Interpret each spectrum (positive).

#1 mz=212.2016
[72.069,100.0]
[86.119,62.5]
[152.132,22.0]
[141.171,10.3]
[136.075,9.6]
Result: Ion formula probably C13H26NO+. Much of the strong signal is not assigned to this ion. RT 25.8 min.

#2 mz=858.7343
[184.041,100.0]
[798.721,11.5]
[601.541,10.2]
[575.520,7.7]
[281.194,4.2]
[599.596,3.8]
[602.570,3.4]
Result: Ion formula probably C50H101NO7P+. A better scan would help confirm this. Much of the strong signal is not assigned to this ion. RT 25.8 min.

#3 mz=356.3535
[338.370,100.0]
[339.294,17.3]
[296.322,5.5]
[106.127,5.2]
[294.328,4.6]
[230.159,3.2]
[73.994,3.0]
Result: Ion formula C22H46NO2+; adduct and structure open. Much of the strong signal is not assigned to this ion. RT 25.9 min.

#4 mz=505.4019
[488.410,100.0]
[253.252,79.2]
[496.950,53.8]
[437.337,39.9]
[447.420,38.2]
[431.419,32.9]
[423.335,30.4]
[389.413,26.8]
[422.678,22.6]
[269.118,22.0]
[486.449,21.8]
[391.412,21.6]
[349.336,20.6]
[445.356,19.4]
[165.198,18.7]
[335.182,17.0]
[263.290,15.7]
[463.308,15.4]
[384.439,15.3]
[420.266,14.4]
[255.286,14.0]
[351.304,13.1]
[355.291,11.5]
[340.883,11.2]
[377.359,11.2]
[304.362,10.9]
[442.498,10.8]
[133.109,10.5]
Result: Ion formula probably C30H53N2O4+. A better scan would help confirm this. RT 26.2 min.

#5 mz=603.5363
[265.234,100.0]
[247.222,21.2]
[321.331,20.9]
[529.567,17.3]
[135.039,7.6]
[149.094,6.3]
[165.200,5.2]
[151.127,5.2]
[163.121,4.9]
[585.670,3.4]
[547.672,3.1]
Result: Ion formula C39H71O4+; adduct and structure open. A better scan would help confirm this. Much of the strong signal is not assigned to this ion. RT 26.0 min.

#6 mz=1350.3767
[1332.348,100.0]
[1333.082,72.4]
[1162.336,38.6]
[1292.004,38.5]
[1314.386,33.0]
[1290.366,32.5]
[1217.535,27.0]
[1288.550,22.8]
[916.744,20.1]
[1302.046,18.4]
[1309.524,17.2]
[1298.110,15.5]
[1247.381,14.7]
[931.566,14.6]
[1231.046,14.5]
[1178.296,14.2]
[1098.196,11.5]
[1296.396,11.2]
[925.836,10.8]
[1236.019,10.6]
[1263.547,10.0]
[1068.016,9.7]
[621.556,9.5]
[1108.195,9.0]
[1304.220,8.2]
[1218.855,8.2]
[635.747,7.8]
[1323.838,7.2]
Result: Likely siloxane background ion. A better scan would help confirm this. RT 26.6 min.

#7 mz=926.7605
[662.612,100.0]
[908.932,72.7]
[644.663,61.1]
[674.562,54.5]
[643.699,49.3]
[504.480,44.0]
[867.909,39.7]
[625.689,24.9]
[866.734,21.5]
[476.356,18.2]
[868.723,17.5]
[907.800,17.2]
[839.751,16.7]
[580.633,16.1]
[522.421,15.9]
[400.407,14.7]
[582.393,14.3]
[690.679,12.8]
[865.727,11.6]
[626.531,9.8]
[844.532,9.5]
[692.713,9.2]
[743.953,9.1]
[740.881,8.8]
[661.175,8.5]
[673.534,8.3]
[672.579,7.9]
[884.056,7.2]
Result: Ion formula probably C54H105NO8P+. Another ion of the same compound would help confirm this. RT 25.9 min.

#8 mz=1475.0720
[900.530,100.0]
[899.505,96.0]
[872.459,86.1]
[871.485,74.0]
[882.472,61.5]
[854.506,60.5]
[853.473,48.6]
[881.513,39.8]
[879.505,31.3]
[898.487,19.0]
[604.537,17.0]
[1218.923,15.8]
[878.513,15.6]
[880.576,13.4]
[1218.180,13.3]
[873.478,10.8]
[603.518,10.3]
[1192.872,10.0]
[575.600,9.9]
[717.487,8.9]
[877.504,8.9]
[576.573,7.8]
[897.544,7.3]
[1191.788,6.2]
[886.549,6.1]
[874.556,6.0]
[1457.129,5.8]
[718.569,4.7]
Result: Ion formula probably C81H154NO17P2+. A better scan would help confirm this. Much of the strong signal is not assigned to this ion. RT 25.9 min.

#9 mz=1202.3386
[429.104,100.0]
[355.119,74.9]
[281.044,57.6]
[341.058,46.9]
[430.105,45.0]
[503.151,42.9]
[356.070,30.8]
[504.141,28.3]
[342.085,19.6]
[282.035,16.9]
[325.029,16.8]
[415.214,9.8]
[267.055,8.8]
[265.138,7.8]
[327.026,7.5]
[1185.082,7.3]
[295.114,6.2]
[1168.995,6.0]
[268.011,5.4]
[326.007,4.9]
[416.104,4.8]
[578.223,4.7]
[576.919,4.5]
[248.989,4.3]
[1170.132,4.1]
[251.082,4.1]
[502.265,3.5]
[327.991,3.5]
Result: Likely siloxane background ion. A better scan would help confirm this. RT 26.0 min.

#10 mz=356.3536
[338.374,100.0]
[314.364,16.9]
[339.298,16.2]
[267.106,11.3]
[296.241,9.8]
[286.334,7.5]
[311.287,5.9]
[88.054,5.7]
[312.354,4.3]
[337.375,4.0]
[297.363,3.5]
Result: Ion formula probably C22H46NO2+. Much of the strong signal is not assigned to this ion. RT 26.5 min.

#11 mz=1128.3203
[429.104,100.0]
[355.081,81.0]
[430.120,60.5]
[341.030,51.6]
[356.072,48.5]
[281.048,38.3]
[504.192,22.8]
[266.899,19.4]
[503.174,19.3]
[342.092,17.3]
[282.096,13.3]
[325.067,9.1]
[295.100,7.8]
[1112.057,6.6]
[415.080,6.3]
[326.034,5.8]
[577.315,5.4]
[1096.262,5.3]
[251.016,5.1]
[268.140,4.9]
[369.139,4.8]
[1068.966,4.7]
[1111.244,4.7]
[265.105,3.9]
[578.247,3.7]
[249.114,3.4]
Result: Likely siloxane background ion. A better scan would help confirm this. RT 25.7 min.

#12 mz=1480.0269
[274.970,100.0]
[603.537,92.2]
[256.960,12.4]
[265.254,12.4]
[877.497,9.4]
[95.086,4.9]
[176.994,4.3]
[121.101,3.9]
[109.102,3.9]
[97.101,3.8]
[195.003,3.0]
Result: C81H150NaO17P2+; most likely C81H150O17P2 as [M+Na]+. No structure assigned. RT 25.9 min.
Peaks: 95.086: C7H11+; 176.994: C3H7NaO5P+; 256.960: C3H8NaO8P2+; 265.254: C18H33O+; 274.970: C3H10NaO9P2+

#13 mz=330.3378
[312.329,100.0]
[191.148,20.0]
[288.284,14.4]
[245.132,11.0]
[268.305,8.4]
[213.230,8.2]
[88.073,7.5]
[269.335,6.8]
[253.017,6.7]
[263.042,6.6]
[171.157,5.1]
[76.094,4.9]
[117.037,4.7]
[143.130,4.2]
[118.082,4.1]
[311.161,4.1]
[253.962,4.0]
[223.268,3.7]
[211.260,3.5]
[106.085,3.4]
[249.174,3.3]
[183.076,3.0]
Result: Ion formula probably C20H44NO2+. RT 25.7 min.

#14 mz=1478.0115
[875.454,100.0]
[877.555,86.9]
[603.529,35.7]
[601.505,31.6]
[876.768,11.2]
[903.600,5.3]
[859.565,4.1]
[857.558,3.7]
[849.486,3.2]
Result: Ion formula probably C81H148NaO17P2+. A better scan would help confirm this. Much of the strong signal is not assigned to this ion. RT 25.6 min.

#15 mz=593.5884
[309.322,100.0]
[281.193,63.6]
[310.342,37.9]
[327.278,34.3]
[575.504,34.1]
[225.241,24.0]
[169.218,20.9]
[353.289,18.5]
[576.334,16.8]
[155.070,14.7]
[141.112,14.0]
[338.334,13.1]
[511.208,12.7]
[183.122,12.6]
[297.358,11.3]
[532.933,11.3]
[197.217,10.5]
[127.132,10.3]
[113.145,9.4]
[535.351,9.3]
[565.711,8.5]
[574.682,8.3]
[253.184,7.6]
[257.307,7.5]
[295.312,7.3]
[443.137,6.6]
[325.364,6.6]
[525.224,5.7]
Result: Ion formula probably C39H77O3+. Another ion of the same compound would help confirm this. Much of the strong signal is not assigned to this ion. RT 26.1 min.

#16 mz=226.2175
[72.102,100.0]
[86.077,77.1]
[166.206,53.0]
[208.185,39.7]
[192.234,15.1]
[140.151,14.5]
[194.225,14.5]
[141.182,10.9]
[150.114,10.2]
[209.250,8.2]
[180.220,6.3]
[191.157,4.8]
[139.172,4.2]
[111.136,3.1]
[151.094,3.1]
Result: Ion formula probably C14H28NO+. A better scan would help confirm this. Much of the strong signal is not assigned to this ion. RT 25.8 min.

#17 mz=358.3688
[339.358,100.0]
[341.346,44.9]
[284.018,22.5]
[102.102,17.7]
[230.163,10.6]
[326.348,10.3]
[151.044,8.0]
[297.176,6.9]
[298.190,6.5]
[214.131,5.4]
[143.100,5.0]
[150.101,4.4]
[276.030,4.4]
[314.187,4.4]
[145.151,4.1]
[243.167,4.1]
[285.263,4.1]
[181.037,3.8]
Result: Ion formula probably C22H48NO2+. RT 25.9 min.

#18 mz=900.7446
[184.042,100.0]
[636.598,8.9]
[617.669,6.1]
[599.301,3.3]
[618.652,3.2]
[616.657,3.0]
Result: Ion formula C52H103NO8P+; adduct and structure open. A better scan would help confirm this. RT 26.0 min.

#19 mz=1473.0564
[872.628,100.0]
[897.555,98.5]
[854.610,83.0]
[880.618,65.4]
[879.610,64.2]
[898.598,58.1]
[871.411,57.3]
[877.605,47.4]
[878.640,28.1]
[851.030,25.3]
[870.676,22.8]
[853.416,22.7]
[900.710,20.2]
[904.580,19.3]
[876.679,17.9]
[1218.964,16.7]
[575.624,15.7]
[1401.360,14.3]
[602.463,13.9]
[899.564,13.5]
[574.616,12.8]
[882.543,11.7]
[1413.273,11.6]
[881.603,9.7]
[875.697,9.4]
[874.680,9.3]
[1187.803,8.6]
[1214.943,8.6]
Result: Ion formula probably C81H152NO17P2+. A better scan would help confirm this. Much of the strong signal is not assigned to this ion. RT 25.6 min.

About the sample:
Source: Homo sapiens
Instrument: LTQ Orbitrap Velos
Study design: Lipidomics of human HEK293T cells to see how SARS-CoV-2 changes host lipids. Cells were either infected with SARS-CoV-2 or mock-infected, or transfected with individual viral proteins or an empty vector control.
Sample metadata: treatment: viral protein NSP12 plasmid; time: 48 h; material: cells; strain: HEK293T
Title: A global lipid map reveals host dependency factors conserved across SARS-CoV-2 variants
